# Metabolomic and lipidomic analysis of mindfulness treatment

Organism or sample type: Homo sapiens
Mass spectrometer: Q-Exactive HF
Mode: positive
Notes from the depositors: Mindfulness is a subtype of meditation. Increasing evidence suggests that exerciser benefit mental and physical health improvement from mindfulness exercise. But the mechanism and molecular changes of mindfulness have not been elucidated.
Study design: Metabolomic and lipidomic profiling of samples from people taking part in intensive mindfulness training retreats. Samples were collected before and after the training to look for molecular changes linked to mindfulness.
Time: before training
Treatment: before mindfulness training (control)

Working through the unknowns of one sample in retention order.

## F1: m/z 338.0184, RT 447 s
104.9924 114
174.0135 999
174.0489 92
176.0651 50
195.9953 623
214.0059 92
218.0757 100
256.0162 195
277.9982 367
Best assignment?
Neutral losses: C2H4O2 to 277.9982. Ranked ion formulas (unconfirmed): C16H8ClF3NO2+ (score 0.41, explains 78%).

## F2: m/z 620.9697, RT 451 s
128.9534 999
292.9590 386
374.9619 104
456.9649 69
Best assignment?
Likely inorganic or metal-containing ion. (p = 0.80)

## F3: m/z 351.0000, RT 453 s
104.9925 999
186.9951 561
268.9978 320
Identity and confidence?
Likely salt cluster ion: C8H12O8Na5+. (p = 0.88)

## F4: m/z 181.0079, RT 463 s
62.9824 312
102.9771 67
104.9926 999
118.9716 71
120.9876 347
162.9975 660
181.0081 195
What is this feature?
Neutral losses: H2O to 162.9975, C2H4O2 to 120.9876. Ranked ion formulas (unconfirmed): C5H10O3PS+ (score 0.23, explains 84%).

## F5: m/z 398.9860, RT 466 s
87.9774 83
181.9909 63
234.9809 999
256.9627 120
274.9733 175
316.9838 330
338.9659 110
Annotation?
Likely inorganic or metal-containing ion. (p = 0.80)

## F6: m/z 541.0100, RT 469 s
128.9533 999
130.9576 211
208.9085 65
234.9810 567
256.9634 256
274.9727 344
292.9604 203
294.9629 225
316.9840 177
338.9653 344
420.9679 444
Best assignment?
Likely inorganic or metal-containing ion. (p = 0.80)

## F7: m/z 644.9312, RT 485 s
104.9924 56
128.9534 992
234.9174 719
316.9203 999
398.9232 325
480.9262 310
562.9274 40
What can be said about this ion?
Likely inorganic or metal-containing ion. (p = 0.80)

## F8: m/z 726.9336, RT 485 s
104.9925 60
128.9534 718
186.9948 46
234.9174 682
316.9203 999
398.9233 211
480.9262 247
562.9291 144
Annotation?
Likely salt cluster ion: C14H24O18PNa6K2+. (p = 0.56)

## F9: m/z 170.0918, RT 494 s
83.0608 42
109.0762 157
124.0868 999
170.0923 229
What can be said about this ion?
Neutral losses: CH2O2 to 124.0868. Likely 1-Methyl-L-histidine, Cn1cnc(CC(N)C(=O)O)c1 or a close isomer (C7H11N3O2, [M+H]+). (p = 0.75).
Ranked candidates for C7H11N3O2 [M+H]+: 1-Methyl-L-histidine, Cn1cnc(CC(N)C(=O)O)c1: 39%; 3-methylhistidine, Cn1cncc1CC(N)C(=O)O: 4%; not listed: 57%

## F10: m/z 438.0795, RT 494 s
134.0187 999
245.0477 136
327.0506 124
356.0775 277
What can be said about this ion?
Ranked ion formulas (unconfirmed): C14H20N3O11S+ (score 0.09, explains 100%).

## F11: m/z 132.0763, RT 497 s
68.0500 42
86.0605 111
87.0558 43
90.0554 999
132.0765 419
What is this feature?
Main product ions: 90.0554 C3H8NO2+, 87.0558 C3H7N2O+. [M+H]+ of C4H9N3O2, probably Creatine, CN(CC(=O)O)C(=N)N. (p = 0.86).
Ranked candidates for C4H9N3O2 [M+H]+: Creatine, CN(CC(=O)O)C(=N)N: 86%; not listed: 14%

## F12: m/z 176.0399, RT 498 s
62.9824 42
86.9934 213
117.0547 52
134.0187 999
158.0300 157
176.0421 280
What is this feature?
Neutral losses: H2O to 158.0300.

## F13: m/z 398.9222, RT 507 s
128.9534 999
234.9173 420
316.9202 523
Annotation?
Likely inorganic or metal-containing ion. (p = 0.80)

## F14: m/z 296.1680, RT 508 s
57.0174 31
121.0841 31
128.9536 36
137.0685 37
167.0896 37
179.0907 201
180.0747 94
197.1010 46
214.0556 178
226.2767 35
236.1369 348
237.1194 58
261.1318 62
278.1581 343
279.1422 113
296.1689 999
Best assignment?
Neutral losses: NH3 to 279.1422, H2O to 278.1581, H2O + NH3 to 261.1318. Fragments: 278.1581 C11H21N5NaO2+, 236.1369 C10H19N3NaO2+. Likely formula C11H23N5O3 ([M+Na]+, ion C11H23N5NaO3+). (p = 0.82).
Ranked candidates for C11H23N5O3 [M+Na]+: Valylarginine, CC(C)C(N)C(=O)NC(CCCNC(=N)N)C(=O)O: 10%; not listed: 90%

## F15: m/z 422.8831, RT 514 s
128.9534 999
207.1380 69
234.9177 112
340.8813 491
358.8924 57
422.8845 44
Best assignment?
Likely inorganic or metal-containing ion. (p = 0.80)

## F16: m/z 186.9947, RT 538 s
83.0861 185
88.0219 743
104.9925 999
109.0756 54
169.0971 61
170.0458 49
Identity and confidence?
No annotation.

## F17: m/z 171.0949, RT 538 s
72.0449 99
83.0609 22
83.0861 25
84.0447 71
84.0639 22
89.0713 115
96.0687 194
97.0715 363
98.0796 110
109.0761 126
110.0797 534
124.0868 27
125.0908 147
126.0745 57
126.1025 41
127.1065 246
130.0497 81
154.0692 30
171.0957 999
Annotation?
Neutral losses: CO2 to 127.1065, CH3NO to 126.0745, CH2O2 to 125.0908. The ion is C7H12N3O2+. The selected precursor is its M+1 isotope peak.

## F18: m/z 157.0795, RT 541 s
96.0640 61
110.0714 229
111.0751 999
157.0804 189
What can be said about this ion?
Neutral losses: CH2O2 to 111.0751.

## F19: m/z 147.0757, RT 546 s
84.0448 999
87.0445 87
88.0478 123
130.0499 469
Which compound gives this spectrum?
Neutral losses: NH3 to 130.0499. Fragment formulas: 130.0499 C5H8NO3+, 87.0445 C4H7O2+, 84.0448 C4H6NO+. [M+H]+ of C5H10N2O3, probably Glutamine, NC(=O)CCC(N)C(=O)O. Class: Carboxylic acids and derivatives. (p = 0.90).
Ranked candidates for C5H10N2O3 [M+H]+: Glutamine, NC(=O)CCC(N)C(=O)O: 90%; not listed: 10%
